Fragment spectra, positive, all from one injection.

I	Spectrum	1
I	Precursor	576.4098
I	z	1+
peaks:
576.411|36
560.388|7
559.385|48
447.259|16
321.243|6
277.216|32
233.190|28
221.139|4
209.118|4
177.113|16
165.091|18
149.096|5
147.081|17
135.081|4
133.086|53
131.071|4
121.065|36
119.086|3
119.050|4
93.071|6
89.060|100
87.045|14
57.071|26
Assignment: Mass differences fit NH3 to 559.385. Assigned ions: 233.190 C16H25O+, 133.086 C6H13O3+, 121.065 C8H9O+, 89.060 C4H9O2+. Tentatively Anapoe-X-114, CC(C)(C)CC(C)(C)c1ccc(OCCOCCOCCOCCOCCOCCOCCOCCO)cc1 (C30H54O9, [M+NH4]+). Observed at 73 s.
Candidates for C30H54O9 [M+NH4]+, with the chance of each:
  0.54 Anapoe-X-114, CC(C)(C)CC(C)(C)c1ccc(OCCOCCOCCOCCOCCOCCOCCOCCO)cc1
  0.11 CCCCCCCCc1ccc(OCCOCCOCCOCCOCCOCCOCCOCCO)cc1
  0.35 something else

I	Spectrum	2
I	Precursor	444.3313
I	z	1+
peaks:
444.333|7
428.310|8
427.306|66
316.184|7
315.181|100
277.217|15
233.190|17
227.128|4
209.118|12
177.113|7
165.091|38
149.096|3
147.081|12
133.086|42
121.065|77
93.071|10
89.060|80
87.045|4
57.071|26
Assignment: Mass differences fit NH3 to 427.306. Peaks explained: 427.306 C24H43O6+, 165.091 C10H13O2+, 121.065 C8H9O+, 57.071 C4H9+. Composition C24H46NO6+; not identified further. Class: Benzene and substituted derivatives. Observed at 78 s.

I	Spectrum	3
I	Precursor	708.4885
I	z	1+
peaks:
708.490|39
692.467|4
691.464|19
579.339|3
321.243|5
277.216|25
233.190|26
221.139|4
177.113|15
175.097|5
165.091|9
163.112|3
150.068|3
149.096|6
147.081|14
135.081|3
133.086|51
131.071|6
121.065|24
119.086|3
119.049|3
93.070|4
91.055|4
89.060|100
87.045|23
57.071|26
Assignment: Mass differences fit NH3 to 691.464. Assigned ions: 133.086 C6H13O3+, 89.060 C4H9O2+. Tentatively Octoxynol-11, CC(C)(C)CC(C)(C)c1ccc(OCCOCCOCCOCCOCCOCCOCCOCCOCCOCCOCCO)cc1 (C36H66O12, [M+NH4]+). Class: Benzene and substituted derivatives. Observed at 70 s.
Candidates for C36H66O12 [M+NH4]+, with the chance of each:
  0.64 Octoxynol-11, CC(C)(C)CC(C)(C)c1ccc(OCCOCCOCCOCCOCCOCCOCCOCCOCCOCCOCCO)cc1
  0.03 CCCCCCCCc1ccc(OCCOCCOCCOCCOCCOCCOCCOCCOCCOCCOCCO)cc1
  0.33 something else

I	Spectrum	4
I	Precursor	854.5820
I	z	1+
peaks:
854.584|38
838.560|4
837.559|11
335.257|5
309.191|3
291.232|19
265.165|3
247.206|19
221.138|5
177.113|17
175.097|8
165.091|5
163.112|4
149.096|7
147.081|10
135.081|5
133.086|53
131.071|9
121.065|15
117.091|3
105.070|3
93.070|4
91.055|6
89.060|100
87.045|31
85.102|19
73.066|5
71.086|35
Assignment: Mass differences fit NH3 to 837.559. Fragments: 133.086 C6H13O3+, 89.060 C4H9O2+, 71.086 C5H11+. [M+NH4]+ of C43H80O15; a weak lead is CCCCCCCCCc1ccc(OCCOCCOCCOCCOCCOCCOCCOCCOCCOCCOCCOCCOCCOCCO)cc1 or something close to it. Class: Phenol ethers. Observed at 77 s.
Candidates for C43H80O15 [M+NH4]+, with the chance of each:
  0.33 CCCCCCCCCc1ccc(OCCOCCOCCOCCOCCOCCOCCOCCOCCOCCOCCOCCOCCOCCO)cc1
  0.06 CCC(C)CCC(CC)c1ccc(OCCOCCOCCOCCOCCOCCOCCOCCOCCOCCOCCOCCOCCOCCO)cc1
  0.04 CCCCCCC(C)(C)c1ccc(OCCOCCOCCOCCOCCOCCOCCOCCOCCOCCOCCOCCOCCOCCO)cc1
  0.57 something else

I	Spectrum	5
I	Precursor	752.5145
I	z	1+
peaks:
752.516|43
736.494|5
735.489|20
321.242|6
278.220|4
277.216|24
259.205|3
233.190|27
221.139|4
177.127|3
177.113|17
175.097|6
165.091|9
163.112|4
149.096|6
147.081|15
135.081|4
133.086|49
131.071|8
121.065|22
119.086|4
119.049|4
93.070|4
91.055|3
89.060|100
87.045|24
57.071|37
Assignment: Mass differences fit NH3 to 735.489. Fragment formulas: 133.086 C6H13O3+, 89.060 C4H9O2+, 57.071 C4H9+. Likely CC(C)(C)CC(C)(C)c1ccc(OCCOCCOCCOCCOCCOCCOCCOCCOCCOCCOCCOCCO)cc1 (C38H70O13, [M+NH4]+). Class: Benzene and substituted derivatives. Observed at 70 s.
Candidates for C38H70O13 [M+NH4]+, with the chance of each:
  0.74 CC(C)(C)CC(C)(C)c1ccc(OCCOCCOCCOCCOCCOCCOCCOCCOCCOCCOCCOCCO)cc1
  0.04 CCCCCCCCc1ccc(OCCOCCOCCOCCOCCOCCOCCOCCOCCOCCOCCOCCO)cc1
  0.22 something else

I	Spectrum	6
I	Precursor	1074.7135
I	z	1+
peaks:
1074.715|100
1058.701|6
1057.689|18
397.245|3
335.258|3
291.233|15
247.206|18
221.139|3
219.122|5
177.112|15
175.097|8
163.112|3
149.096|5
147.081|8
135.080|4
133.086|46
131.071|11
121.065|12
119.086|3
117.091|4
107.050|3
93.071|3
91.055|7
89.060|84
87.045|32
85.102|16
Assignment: Mass differences fit NH3 to 1057.689. Low-mass fragments fit 133.086 C6H13O3+, 131.071 C6H11O3+, 121.065 C8H9O+, 91.055 C7H7+, 89.060 C4H9O2+, 87.045 C4H7O2+, 85.102 C6H13+. Commonly read as 133.086 (polyethylene glycol unit), 89.060 (polyethylene glycol unit), though other structures fit. Observed at 75 s.

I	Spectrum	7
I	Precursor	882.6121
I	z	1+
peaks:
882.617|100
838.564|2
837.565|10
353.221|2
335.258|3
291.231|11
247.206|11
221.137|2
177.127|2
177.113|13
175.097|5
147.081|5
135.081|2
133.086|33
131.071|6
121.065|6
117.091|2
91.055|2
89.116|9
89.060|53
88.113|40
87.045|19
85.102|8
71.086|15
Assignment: Best ion formula, uncertain: C52H84NO10+. This ion alone may not settle the call. Observed at 79 s.

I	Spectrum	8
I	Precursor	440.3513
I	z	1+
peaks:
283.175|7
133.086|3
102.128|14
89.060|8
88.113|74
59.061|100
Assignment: Low-mass fragments fit 102.128 C6H16N+, 89.060 C4H9O2+, 88.113 C5H14N+. Observed at 75 s.

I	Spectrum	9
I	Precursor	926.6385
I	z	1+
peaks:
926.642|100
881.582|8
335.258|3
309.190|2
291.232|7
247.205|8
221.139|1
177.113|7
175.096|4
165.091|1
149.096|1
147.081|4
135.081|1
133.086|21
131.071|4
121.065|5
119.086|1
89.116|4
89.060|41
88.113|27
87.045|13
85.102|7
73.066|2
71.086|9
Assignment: Mass differences fit C2H7N to 881.582. Low-mass fragments fit 133.086 C6H13O3+, 131.071 C6H11O3+, 121.065 C8H9O+, 89.060 C4H9O2+, 88.113 C5H14N+, 87.045 C4H7O2+, 85.102 C6H13+, 71.086 C5H11+. Commonly read as 133.086 (polyethylene glycol unit), 89.060 (polyethylene glycol unit), though other structures fit. Observed at 78 s.

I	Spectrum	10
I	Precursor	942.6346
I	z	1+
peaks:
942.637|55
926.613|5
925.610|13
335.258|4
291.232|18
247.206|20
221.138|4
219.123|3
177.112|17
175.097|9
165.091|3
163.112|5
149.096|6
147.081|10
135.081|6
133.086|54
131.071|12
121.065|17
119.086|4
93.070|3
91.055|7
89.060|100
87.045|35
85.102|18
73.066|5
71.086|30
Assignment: Mass differences fit NH3 to 925.610. Main product ions: 133.086 C6H13O3+, 89.060 C4H9O2+. [M+NH4]+ of C47H88O17; a weak lead is CCCCCCCCCc1ccc(OCCOCCOCCOCCOCCOCCOCCOCCOCCOCCOCCOCCOCCOCCOCCOCCO)cc1 or something close to it. Observed at 75 s.
Candidates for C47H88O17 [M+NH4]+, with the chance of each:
  0.37 CCCCCCCCCc1ccc(OCCOCCOCCOCCOCCOCCOCCOCCOCCOCCOCCOCCOCCOCCOCCOCCO)cc1
  0.07 CCCCCCC(C)(C)c1ccc(OCCOCCOCCOCCOCCOCCOCCOCCOCCOCCOCCOCCOCCOCCOCCOCCO)cc1
  0.06 CCCCCC(C)(CC)c1ccc(OCCOCCOCCOCCOCCOCCOCCOCCOCCOCCOCCOCCOCCOCCOCCOCCO)cc1
  0.06 CCCC(C)(CC(C)C)c1ccc(OCCOCCOCCOCCOCCOCCOCCOCCOCCOCCOCCOCCOCCOCCOCCOCCO)cc1
  0.44 something else

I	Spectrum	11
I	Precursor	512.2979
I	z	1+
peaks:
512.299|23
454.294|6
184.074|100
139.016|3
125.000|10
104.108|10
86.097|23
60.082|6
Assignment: Fragments: 454.294 C21H45NO7P+, 184.074 C5H15NO4P+, 125.000 C2H6O4P+, 104.108 C5H14NO+, 86.097 C5H12N+, 60.082 C3H10N+. A weak lead: PC 15:0;O, C23H46NO9P, [M+H]+. Observed at 70 s.

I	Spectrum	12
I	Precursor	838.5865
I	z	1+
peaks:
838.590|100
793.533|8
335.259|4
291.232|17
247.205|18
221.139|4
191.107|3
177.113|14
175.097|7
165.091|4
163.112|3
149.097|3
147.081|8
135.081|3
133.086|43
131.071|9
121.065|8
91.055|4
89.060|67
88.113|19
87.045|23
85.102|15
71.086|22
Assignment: Mass differences fit C2H7N to 793.533. Low-mass fragments fit 133.086 C6H13O3+, 131.071 C6H11O3+, 121.065 C8H9O+, 89.060 C4H9O2+, 88.113 C5H14N+, 87.045 C4H7O2+, 85.102 C6H13+, 71.086 C5H11+. Commonly read as 133.086 (polyethylene glycol unit), 89.060 (polyethylene glycol unit), though other structures fit. Observed at 79 s.

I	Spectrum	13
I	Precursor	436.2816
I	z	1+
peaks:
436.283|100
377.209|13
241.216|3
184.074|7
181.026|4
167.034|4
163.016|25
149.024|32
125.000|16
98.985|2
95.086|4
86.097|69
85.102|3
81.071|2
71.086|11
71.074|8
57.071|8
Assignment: Mass differences fit C3H9N to 377.209. Best ion formula, uncertain: C21H43NO6P+. This ion alone may not settle the call. Observed at 74 s.

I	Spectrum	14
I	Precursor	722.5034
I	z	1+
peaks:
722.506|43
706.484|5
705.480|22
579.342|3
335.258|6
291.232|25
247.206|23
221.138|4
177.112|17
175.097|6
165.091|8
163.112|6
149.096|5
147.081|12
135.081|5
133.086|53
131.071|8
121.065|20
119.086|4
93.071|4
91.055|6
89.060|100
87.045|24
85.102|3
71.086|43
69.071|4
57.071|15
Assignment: Mass differences fit NH3 to 705.480. Fragment formulas: 705.480 C37H69O12+, 247.206 C17H27O+, 133.086 C6H13O3+, 89.060 C4H9O2+, 87.045 C4H7O2+, 71.086 C5H11+. [M+NH4]+ of C37H68O12; a weak lead is CCCCCCCCCc1ccc(OCCOCCOCCOCCOCCOCCOCCOCCOCCOCCOCCO)cc1 or something close to it. Class: Phenol ethers. Observed at 77 s.
Candidates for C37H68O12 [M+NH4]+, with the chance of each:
  0.37 CCCCCCCCCc1ccc(OCCOCCOCCOCCOCCOCCOCCOCCOCCOCCOCCO)cc1
  0.11 CCCCCCC(C)(C)c1ccc(OCCOCCOCCOCCOCCOCCOCCOCCOCCOCCOCCO)cc1
  0.06 CCC(C)CCC(CC)c1ccc(OCCOCCOCCOCCOCCOCCOCCOCCOCCOCCOCCO)cc1
  0.46 something else

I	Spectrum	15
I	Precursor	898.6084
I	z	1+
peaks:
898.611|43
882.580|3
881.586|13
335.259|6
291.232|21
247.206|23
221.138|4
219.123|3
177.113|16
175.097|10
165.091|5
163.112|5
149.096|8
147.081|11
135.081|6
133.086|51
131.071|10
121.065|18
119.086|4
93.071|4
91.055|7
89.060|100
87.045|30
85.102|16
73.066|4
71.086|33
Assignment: Mass differences fit NH3 to 881.586. Fragment formulas: 133.086 C6H13O3+, 89.060 C4H9O2+, 71.086 C5H11+. [M+NH4]+ of C45H84O16; a weak lead is CCCCCCCCCc1ccc(OCCOCCOCCOCCOCCOCCOCCOCCOCCOCCOCCOCCOCCOCCOCCO)cc1 or something close to it. Observed at 75 s.
Candidates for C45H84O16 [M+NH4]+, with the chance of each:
  0.39 CCCCCCCCCc1ccc(OCCOCCOCCOCCOCCOCCOCCOCCOCCOCCOCCOCCOCCOCCOCCO)cc1
  0.04 CCC(C)CCC(CC)c1ccc(OCCOCCOCCOCCOCCOCCOCCOCCOCCOCCOCCOCCOCCOCCOCCO)cc1
  0.57 something else

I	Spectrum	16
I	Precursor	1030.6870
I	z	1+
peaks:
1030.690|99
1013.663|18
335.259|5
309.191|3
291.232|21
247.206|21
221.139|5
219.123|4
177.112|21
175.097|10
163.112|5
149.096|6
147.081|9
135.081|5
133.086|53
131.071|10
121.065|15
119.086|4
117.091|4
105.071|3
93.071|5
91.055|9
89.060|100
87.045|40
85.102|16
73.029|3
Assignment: Mass differences fit NH3 to 1013.663. Fragment formulas: 177.112 C8H17O4+, 133.086 C6H13O3+, 89.060 C4H9O2+, 87.045 C4H7O2+. Likely CCCCCCCCCc1ccc(OCCOCCOCCOCCOCCOCCOCCOCCOCCOCCOCCOCCOCCOCCOCCOCCOCCOCCO)cc1 (C51H96O19, [M+NH4]+). Observed at 74 s.
Candidates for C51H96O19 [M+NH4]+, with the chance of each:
  0.74 CCCCCCCCCc1ccc(OCCOCCOCCOCCOCCOCCOCCOCCOCCOCCOCCOCCOCCOCCOCCOCCOCCOCCO)cc1
  0.26 something else

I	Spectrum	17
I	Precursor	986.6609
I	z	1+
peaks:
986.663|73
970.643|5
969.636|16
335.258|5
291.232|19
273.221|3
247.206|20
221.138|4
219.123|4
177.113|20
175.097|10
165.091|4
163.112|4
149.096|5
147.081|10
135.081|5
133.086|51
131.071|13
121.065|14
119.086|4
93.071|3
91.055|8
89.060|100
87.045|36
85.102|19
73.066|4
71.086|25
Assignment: Mass differences fit NH3 to 969.636. Fragment formulas: 133.086 C6H13O3+, 89.060 C4H9O2+. [M+NH4]+ of C49H92O18; a weak lead is CCCCCCCCCc1ccc(OCCOCCOCCOCCOCCOCCOCCOCCOCCOCCOCCOCCOCCOCCOCCOCCOCCO)cc1 or something close to it. Class: Phenol ethers. Observed at 75 s.
Candidates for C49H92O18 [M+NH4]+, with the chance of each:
  0.37 CCCCCCCCCc1ccc(OCCOCCOCCOCCOCCOCCOCCOCCOCCOCCOCCOCCOCCOCCOCCOCCOCCO)cc1
  0.08 CCCCCCC(C)(C)c1ccc(OCCOCCOCCOCCOCCOCCOCCOCCOCCOCCOCCOCCOCCOCCOCCOCCOCCO)cc1
  0.07 CCCCCC(C)(CC)c1ccc(OCCOCCOCCOCCOCCOCCOCCOCCOCCOCCOCCOCCOCCOCCOCCOCCOCCO)cc1
  0.48 something else

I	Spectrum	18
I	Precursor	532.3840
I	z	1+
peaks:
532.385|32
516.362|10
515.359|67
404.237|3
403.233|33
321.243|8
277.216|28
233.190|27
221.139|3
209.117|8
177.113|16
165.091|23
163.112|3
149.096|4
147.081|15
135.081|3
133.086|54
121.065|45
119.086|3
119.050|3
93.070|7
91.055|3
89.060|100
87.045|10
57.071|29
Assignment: Mass differences fit NH3 to 515.359. Fragment formulas: 209.117 C12H17O3+, 165.091 C10H13O2+, 147.081 C10H11O+, 121.065 C8H9O+, 87.045 C4H7O2+, 57.071 C4H9+. Likely CC(C)(C)CC(C)(C)c1ccc(OCCOCCOCCOCCOCCOCCOCCO)cc1 (C28H50O8, [M+NH4]+). Class: Benzene and substituted derivatives. Observed at 74 s.
Candidates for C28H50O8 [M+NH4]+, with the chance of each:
  0.75 CC(C)(C)CC(C)(C)c1ccc(OCCOCCOCCOCCOCCOCCOCCO)cc1
  0.25 something else

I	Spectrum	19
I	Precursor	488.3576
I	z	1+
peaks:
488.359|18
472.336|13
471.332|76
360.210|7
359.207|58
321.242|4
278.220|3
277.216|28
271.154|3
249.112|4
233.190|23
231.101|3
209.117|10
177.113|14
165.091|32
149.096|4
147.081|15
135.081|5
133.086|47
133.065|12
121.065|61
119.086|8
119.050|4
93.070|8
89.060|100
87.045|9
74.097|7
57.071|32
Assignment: Mass differences fit NH3 to 471.332. Fragments: 233.190 C16H25O+, 165.091 C10H13O2+, 121.065 C8H9O+, 57.071 C4H9+. Likely CC(C)(C)CC(C)(C)c1ccc(OCCOCCOCCOCCOCCOCCO)cc1 (C26H46O7, [M+NH4]+). Class: Benzene and substituted derivatives. Observed at 76 s.
Candidates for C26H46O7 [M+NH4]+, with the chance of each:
  0.78 CC(C)(C)CC(C)(C)c1ccc(OCCOCCOCCOCCOCCOCCO)cc1
  0.22 something else

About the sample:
Source: Homo sapiens
Material: plasma
Extract: chloroform/methanol (2:1)
Method: positive mode (ESI+)
Data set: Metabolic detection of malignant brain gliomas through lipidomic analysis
Tags: Malignant brain gliomas, Lipidomics
Repository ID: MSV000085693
